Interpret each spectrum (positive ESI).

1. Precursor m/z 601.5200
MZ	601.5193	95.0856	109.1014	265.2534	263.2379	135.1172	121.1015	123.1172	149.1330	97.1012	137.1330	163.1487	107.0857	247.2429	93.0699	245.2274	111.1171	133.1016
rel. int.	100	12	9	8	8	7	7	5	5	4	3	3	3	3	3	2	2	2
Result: Best ion formula, uncertain: C39H69O4+. Confidence 0.85. RT = 27.4 min.
Peak assignments: 93.0699 = C7H9+ | 95.0856 = C7H11+ | 97.1012 = C7H13+ | 107.0857 = C8H11+ | 109.1014 = C8H13+ | 111.1171 = C8H15+ | 121.1015 = C9H13+ | 123.1172 = C9H15+ | 133.1016 = C10H13+ | 135.1172 = C10H15+ | 137.1330 = C10H17+ | 149.1330 = C11H17+ | 163.1487 = C12H19+ | 245.2274 = C18H29+ | 247.2429 = C18H31+ | 263.2379 = C18H31O+ | 265.2534 = C18H33O+ | 601.5193 = C39H69O4+ (precursor)

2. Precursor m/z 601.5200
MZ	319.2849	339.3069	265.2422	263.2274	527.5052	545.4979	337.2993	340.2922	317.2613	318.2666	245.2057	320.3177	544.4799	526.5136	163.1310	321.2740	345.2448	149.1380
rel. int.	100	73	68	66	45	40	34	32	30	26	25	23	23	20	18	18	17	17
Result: Best ion formula, uncertain: C39H69O4+. RT = 27.4 min

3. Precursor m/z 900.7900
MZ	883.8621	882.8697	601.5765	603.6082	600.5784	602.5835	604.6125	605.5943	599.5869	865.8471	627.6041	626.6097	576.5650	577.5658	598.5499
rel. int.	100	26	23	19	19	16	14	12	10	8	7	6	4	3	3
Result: Best ion formula, uncertain: C57H104NO6+. The selected precursor is its M+2 isotope peak. RT = 27.5 min

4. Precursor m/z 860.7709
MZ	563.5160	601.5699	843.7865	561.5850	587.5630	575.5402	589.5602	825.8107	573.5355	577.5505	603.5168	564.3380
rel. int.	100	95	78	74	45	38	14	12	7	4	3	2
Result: Best ion formula, uncertain: C54H102NO6+. RT = 27.5 min

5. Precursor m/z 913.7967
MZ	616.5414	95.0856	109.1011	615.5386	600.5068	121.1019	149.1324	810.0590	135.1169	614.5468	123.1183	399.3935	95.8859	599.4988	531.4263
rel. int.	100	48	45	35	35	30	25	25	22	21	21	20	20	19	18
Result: Best ion formula, uncertain: C57H105N2O6+. Another ion of the same compound would help confirm this. Confidence 0.90. RT = 27.5 min.
Peak assignments: 95.0856 = C7H11+ | 109.1011 = C8H13+ | 121.1019 = C9H13+ | 135.1169 = C10H15+ | 149.1324 = C11H17+ | 399.3935 = C24H51N2O2+ | 599.4988 = C34H67N2O6+ | 615.5386 = C40H71O4+

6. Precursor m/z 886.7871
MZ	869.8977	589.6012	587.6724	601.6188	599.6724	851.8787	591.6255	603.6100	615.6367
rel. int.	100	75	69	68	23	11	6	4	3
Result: Best ion formula, uncertain: C56H104NO6+. This scan alone may not settle the call. RT = 27.5 min

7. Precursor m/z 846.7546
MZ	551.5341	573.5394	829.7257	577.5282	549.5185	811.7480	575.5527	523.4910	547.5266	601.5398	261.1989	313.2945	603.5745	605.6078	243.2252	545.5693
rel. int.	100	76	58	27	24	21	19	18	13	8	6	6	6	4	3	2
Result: The ion is C53H100NO6+. This scan alone may not settle the call. Some main peaks are unassigned, so the spectrum may be mixed. RT = 27.5 min

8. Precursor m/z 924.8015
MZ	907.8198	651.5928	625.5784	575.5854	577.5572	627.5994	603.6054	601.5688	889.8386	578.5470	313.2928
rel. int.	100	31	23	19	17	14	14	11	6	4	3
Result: The ion is C59H106NO6+. This scan alone may not settle the call. RT = 27.5 min

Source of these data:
Mass spectrometer: LTQ Velos ETD
Run type: pooled QC
Method: LC-MS/MS lipidomics, positive mode
Data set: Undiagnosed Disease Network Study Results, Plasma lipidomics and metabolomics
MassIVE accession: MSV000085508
